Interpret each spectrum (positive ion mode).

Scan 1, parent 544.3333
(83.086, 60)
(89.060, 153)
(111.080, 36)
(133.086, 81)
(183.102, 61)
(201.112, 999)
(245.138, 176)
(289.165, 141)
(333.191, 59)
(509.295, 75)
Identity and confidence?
[M+NH4]+ of C24H46O12; best candidate, uncertain: O=C(CCCCCCC(=O)OCCOCCOCCOCCO)OCCOCCOCCOCCO. Likely class: Fatty Acyls. Elutes at 6.1 min.
Structure candidates for C24H46O12 [M+NH4]+, most likely first: O=C(CCCCCCC(=O)OCCOCCOCCOCCO)OCCOCCOCCOCCO, p=0.62; not listed, p=0.38
Annotated peaks: 83.086 C6H11+; 89.060 C4H9O2+; 133.086 C6H13O3+; 183.102 C10H15O3+; 201.112 C10H17O4+; 245.138 C12H21O5+; 289.165 C14H25O6+; 509.295 C24H45O11+ loss of H2O + NH3

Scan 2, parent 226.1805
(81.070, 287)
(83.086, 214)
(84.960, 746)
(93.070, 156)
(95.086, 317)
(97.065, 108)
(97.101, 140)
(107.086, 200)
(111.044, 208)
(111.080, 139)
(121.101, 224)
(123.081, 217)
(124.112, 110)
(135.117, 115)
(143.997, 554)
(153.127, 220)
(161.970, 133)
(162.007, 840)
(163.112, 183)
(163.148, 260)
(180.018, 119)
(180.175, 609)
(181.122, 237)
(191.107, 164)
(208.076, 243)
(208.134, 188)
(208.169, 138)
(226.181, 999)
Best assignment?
Tentative composition C13H24NO2+. Elutes at 6.2 min.
Annotated peaks: 81.070 C6H9+ loss of C7H15NO2; 83.086 C6H11+ loss of C7H13NO2; 93.070 C7H9+ loss of C6H15NO2; 95.086 C7H11+ loss of C6H13NO2; 97.065 C6H9O+ loss of C7H15NO; 97.101 C7H13+ loss of C6H11NO2; 107.086 C8H11+ loss of C5H13NO2; 111.044 C6H7O2+ loss of C7H17N; 111.080 C7H11O+ loss of C6H13NO; 121.101 C9H13+ loss of C4H11NO2; 123.081 C8H11O+ loss of C5H13NO; 124.112 C8H14N+ loss of C5H10O2; 135.117 C10H15+ loss of C3H9NO2; 153.127 C10H17O+ loss of C3H7NO; 163.112 C11H15O+ loss of C2H9NO; 163.148 C12H19+ loss of CH5NO2; 180.175 C12H22N+ loss of CH2O2; 181.122 C11H17O2+ loss of C2H7N; 208.169 C13H22NO+ loss of H2O; 226.181 C13H24NO2+ precursor

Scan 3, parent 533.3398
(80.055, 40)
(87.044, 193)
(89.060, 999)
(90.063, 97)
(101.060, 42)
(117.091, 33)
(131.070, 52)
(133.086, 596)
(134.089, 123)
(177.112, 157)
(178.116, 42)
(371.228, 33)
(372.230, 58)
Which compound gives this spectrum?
Low-mass fragments fit 133.086 C6H13O3+, 131.070 C6H11O3+, 89.060 C4H9O2+, 87.044 C4H7O2+. Commonly read as 133.086 (polyethylene glycol unit), 89.060 (polyethylene glycol unit), though other structures fit. No formula scored well. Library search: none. Elutes at 6.1 min.

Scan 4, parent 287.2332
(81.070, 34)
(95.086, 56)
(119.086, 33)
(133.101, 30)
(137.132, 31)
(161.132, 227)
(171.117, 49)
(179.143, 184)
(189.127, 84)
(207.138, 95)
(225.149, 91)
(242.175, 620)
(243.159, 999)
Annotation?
Tentative composition C15H31N2O3+. This spectrum alone may not be enough to confirm it. Elutes at 6.4 min.
Annotated peaks: 95.086 C7H11+ loss of C8H20N2O3; 161.132 C12H17+ loss of C3H14N2O3; 179.143 C12H19O+ loss of C3H12N2O2; 242.175 C13H24NO3+ loss of C2H7N

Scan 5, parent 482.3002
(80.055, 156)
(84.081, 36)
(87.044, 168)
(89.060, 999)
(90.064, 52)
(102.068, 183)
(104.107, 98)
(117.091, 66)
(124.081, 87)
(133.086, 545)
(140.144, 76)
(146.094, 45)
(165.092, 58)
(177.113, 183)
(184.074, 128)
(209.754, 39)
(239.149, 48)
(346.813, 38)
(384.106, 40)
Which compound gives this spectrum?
Low-mass fragments fit 140.144 C9H18N+, 133.086 C6H13O3+, 117.091 C6H13O2+, 104.107 C5H14NO+, 89.060 C4H9O2+, 87.044 C4H7O2+. Commonly read as 133.086 (polyethylene glycol unit), 89.060 (polyethylene glycol unit), though other structures fit. No formula scored well. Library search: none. Elutes at 6.2 min.

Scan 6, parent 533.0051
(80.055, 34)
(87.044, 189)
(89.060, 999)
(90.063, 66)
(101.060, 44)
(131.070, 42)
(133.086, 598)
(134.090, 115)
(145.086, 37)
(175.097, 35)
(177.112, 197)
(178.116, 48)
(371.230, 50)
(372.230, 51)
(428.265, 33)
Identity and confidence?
Low-mass fragments fit 133.086 C6H13O3+, 89.060 C4H9O2+, 87.044 C4H7O2+. Commonly read as 133.086 (polyethylene glycol unit), 89.060 (polyethylene glycol unit), though other structures fit. No formula scored well. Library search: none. Elutes at 6.1 min.

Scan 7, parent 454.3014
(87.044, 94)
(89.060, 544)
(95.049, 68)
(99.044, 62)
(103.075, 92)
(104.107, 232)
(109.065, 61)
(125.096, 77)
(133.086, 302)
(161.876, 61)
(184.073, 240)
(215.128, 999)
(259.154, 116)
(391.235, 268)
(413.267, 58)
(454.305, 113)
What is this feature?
Tentative composition C21H44NO9+. Elutes at 6.4 min.
Annotated peaks: 87.044 C4H7O2+; 89.060 C4H9O2+; 95.049 C6H7O+; 99.044 C5H7O2+; 103.075 C5H11O2+; 109.065 C7H9O+; 125.096 C8H13O+; 133.086 C6H13O3+; 184.073 C9H12O4+•; 215.128 C11H19O4+; 454.305 C21H44NO9+ precursor

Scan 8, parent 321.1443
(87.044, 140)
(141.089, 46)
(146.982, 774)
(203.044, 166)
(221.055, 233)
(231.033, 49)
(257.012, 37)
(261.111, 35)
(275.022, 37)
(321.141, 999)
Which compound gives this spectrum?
Low-mass fragments fit 87.044 C4H7O2+. Candidate ion formulas, none certain: C12H27NaO6P+ (score 0.22, explains 62%). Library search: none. Elutes at 6.2 min.

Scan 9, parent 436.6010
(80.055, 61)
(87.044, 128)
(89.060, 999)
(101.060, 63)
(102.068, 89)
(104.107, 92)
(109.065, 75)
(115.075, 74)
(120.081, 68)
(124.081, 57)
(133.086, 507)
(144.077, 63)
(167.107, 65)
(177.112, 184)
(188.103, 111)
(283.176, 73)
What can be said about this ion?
Low-mass fragments fit 144.077 C5H10N3O2+, 133.086 C6H13O3+, 120.081 C8H10N+, 115.075 C6H11O2+, 109.065 C7H9O+, 104.107 C5H14NO+, 101.060 C5H9O2+, 89.060 C4H9O2+, 87.044 C4H7O2+. Commonly read as 133.086 (polyethylene glycol unit), 89.060 (polyethylene glycol unit), though other structures fit. No formula scored well. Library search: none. Elutes at 6.0 min.

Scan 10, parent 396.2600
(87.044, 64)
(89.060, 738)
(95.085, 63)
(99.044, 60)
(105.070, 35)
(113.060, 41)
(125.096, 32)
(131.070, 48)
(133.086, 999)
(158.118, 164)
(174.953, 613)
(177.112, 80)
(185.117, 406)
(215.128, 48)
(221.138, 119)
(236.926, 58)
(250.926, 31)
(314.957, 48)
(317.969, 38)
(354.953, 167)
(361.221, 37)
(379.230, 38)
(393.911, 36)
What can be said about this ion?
Low-mass fragments fit 158.118 C8H16NO2+, 133.086 C6H13O3+, 99.044 C5H7O2+, 95.085 C7H11+, 89.060 C4H9O2+, 87.044 C4H7O2+. Commonly read as 133.086 (polyethylene glycol unit), 89.060 (polyethylene glycol unit), though other structures fit. No formula scored well. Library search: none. Elutes at 6.3 min.

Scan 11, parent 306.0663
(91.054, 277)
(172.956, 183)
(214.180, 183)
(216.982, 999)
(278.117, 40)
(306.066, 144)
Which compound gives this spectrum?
Tentative composition C13H18Cl2NO3+. Elutes at 6.4 min.
Annotated peaks: 91.054 C7H7+; 172.956 C7H3Cl2O+ loss of C6H15NO2; 216.982 C9H7Cl2O2+ loss of C4H11NO; 306.066 C13H18Cl2NO3+ precursor

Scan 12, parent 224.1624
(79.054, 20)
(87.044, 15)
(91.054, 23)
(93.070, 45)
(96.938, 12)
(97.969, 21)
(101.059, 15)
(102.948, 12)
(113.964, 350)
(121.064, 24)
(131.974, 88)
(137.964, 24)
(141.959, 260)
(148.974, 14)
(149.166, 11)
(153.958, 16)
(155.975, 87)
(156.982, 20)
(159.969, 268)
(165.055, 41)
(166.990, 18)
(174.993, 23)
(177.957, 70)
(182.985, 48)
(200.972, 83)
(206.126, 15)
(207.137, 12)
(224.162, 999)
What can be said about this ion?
Ion formula C11H23NNaO2+; adduct and structure open. This ion alone may not settle the call. Elutes at 6.0 min.

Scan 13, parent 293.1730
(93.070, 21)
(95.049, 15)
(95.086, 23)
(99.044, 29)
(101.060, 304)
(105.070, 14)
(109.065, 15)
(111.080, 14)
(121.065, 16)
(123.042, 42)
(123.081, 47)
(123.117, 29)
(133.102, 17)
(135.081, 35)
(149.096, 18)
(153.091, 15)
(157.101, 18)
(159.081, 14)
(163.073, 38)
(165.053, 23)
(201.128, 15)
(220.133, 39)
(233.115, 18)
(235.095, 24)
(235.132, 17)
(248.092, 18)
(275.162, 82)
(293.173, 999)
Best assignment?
Tentative composition C15H26NaO4+. Elutes at 6.2 min.
Annotated peaks: 93.070 C7H9+; 95.049 C6H7O+ loss of C9H19NaO3; 95.086 C7H11+ loss of C8H15NaO4; 99.044 C5H7O2+ loss of C10H19NaO2; 101.060 C5H9O2+ loss of C10H17NaO2; 105.070 C8H9+ loss of C7H17NaO4; 109.065 C7H9O+ loss of C8H17NaO3; 111.080 C7H11O+ loss of C8H15NaO3; 121.065 C8H9O+ loss of C7H17NaO3; 123.042 C5H8NaO2+ loss of C10H18O2; 123.081 C8H11O+ loss of C7H15NaO3; 123.117 C9H15+ loss of C6H11NaO4; 133.102 C10H13+ loss of C5H13NaO4; 135.081 C9H11O+ loss of C6H15NaO3; 149.096 C10H13O+ loss of C5H13NaO3; 153.091 C9H13O2+ loss of C6H13NaO2; 157.101 C12H13+ loss of C3H13NaO4; 159.081 C11H11O+ loss of C4H15NaO3; 163.073 C8H12NaO2+ loss of C7H14O2; 165.053 C7H10NaO3+ loss of C8H16O; 201.128 C14H17O+ loss of CH9NaO3; 233.115 C12H18NaO3+ loss of C3H8O; 235.095 C11H16NaO4+ loss of C4H10; 275.162 C15H24NaO3+ loss of H2O; 293.173 C15H26NaO4+ precursor

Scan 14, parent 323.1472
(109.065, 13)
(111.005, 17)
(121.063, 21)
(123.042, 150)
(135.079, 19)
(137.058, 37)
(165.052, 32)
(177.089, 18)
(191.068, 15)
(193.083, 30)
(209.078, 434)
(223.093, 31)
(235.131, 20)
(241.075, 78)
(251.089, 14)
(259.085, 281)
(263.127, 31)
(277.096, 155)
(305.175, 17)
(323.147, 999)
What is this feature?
C15H24NaO6+; most likely C15H24O6 as [M+Na]+. No structure assigned. Elutes at 6.3 min.
Annotated peaks: 121.063 C6H10NaO+; 123.042 C5H8NaO2+; 135.079 C7H12NaO+ loss of C8H12O5; 137.058 C6H10NaO2+ loss of C9H14O4; 165.052 C7H10NaO3+ loss of C8H14O3; 177.089 C9H14NaO2+ loss of C6H10O4; 193.083 C9H14NaO3+ loss of C6H10O3; 209.078 C9H14NaO4+ loss of C6H10O2; 235.131 C12H20NaO3+ loss of C3H4O3; 323.147 C15H24NaO6+ precursor

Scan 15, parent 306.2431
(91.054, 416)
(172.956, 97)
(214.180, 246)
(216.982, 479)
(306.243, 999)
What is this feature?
Ion formula C19H32NO2+; adduct and structure open. Elutes at 6.4 min.
Annotated peaks: 91.054 C7H7+; 214.180 C12H24NO2+ loss of C7H8; 306.243 C19H32NO2+ precursor

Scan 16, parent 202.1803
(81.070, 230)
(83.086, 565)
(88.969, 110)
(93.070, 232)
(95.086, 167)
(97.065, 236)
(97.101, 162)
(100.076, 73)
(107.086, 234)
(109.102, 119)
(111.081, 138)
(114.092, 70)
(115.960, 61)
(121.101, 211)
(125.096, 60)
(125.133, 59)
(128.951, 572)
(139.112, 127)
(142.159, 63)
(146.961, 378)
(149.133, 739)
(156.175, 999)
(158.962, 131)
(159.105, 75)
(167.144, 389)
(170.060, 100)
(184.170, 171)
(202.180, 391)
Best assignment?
C11H24NO2+; most likely C11H23NO2 as [M+H]+. No structure assigned. Elutes at 6.0 min.
Structure candidates for C11H23NO2 [M+H]+, most likely first: 3-hydroxyundecanamide, CCCCCCCCC(O)CC(N)=O, p=0.42; 11-hydroxyundecanamide, NC(=O)CCCCCCCCCCO, p=0.04; 11-aminoundecanoicacid, NCCCCCCCCCCC(=O)O, p=0.03; not listed, p=0.51
Annotated peaks: 81.070 C6H9+ loss of C5H15NO2; 83.086 C6H11+ loss of C5H13NO2; 93.070 C7H9+ loss of C4H15NO2; 95.086 C7H11+ loss of C4H13NO2; 97.065 C6H9O+ loss of C5H15NO; 97.101 C7H13+ loss of C4H11NO2; 100.076 C5H10NO+ loss of C6H14O; 107.086 C8H11+ loss of C3H13NO2; 109.102 C8H13+ loss of C3H11NO2; 111.081 C7H11O+ loss of C4H13NO; 114.092 C6H12NO+ loss of C5H12O; 121.101 C9H13+ loss of C2H11NO2; 125.096 C8H13O+ loss of C3H11NO; 125.133 C9H17+ loss of C2H7NO2; 139.112 C9H15O+ loss of C2H9NO; 142.159 C9H20N+ loss of C2H4O2; 149.133 C11H17+ loss of 2 H2O + NH3; 156.175 C10H22N+ loss of CH2O2; 167.144 C11H19O+ loss of H2O + NH3; 184.170 C11H22NO+ loss of H2O; 202.180 C11H24NO2+ precursor

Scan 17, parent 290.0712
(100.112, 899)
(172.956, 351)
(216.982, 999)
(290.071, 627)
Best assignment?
Tentatively 2-(diethylamino)ethyl 3,4-dichlorobenzoate, CCN(CC)CCOC(=O)c1ccc(Cl)c(Cl)c1 or a related isomer (C13H17Cl2NO2, [M+H]+). Likely class: Benzene and substituted derivatives. Elutes at 6.1 min.
Structure candidates for C13H17Cl2NO2 [M+H]+, most likely first: 2-(diethylamino)ethyl 3,4-dichlorobenzoate, CCN(CC)CCOC(=O)c1ccc(Cl)c(Cl)c1, p=0.37; 2-(diethylamino)ethyl 2,4-dichlorobenzoate, CCN(CC)CCOC(=O)c1ccc(Cl)cc1Cl, p=0.19; 2-(diethylamino)ethyl 2,5-dichlorobenzoate, CCN(CC)CCOC(=O)c1cc(Cl)ccc1Cl, p=0.05; 2-(diethylamino)ethyl 2,6-dichlorobenzoate, CCN(CC)CCOC(=O)c1c(Cl)cccc1Cl, p=0.04; not listed, p=0.35
Annotated peaks: 100.112 C6H14N+ loss of C7H4Cl2O2; 172.956 C7H3Cl2O+ loss of C6H15NO; 216.982 C9H7Cl2O2+ loss of C4H11N; 290.071 C13H18Cl2NO2+ precursor

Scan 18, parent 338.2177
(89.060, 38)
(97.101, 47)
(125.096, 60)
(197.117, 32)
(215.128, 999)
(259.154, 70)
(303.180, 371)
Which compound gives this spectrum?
C15H32NO7+; most likely C15H28O7 as [M+NH4]+. No structure assigned. Much of the strong signal is not assigned to this ion. Elutes at 6.1 min.

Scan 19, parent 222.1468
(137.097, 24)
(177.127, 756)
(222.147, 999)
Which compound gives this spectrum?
Ion formula C11H21NNaO2+; adduct and structure open. This ion alone may not settle the call. Elutes at 6.3 min.

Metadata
Instrument: Q Exactive
Run type: blank
Title: DOM - Patagonia Fjord
Accession: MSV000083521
